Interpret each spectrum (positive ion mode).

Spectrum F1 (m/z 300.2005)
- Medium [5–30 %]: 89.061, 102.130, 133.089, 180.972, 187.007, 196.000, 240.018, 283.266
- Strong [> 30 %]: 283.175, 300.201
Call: Mass differences fit NH3 to 283.175. By mass alone: 89.061 C4H9O2+. Formula: undetermined. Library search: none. Retention 1036 s.

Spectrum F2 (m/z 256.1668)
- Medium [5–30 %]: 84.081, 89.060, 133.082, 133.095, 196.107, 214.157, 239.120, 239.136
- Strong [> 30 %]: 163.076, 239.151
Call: Mass differences fit C2H2O to 214.157. By mass alone: 89.060 C4H9O2+, 84.081 C5H10N+. Formula: undetermined. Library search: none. Retention 1081 s.

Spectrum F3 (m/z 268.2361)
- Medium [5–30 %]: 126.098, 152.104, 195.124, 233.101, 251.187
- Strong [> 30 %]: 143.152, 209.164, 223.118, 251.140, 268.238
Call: Formula: undetermined. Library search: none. Retention 1086 s.

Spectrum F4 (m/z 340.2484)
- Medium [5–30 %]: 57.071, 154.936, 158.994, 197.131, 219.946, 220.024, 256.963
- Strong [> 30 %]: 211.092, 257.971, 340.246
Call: Best ion formula, uncertain: C19H34NO4+. Retention 1103 s.

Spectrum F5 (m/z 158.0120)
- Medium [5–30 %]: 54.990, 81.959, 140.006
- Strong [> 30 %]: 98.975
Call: Likely inorganic or metal-containing ion. (p = 0.80). Retention 1109 s.

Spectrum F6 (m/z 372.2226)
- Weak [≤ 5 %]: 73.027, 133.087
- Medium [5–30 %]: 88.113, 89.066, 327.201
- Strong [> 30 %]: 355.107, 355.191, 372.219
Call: Mass differences fit CH3NO to 327.201. By mass alone: 88.113 C5H14N+. Formula: undetermined. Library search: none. Retention 1115 s.

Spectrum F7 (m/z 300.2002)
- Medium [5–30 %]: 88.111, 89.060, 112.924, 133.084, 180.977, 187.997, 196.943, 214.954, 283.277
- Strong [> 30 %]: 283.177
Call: By mass alone: 89.060 C4H9O2+, 88.111 C5H14N+. Formula: undetermined. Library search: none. Retention 1117 s.

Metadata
Method: positive mode
Run type: pooled QC
Dataset: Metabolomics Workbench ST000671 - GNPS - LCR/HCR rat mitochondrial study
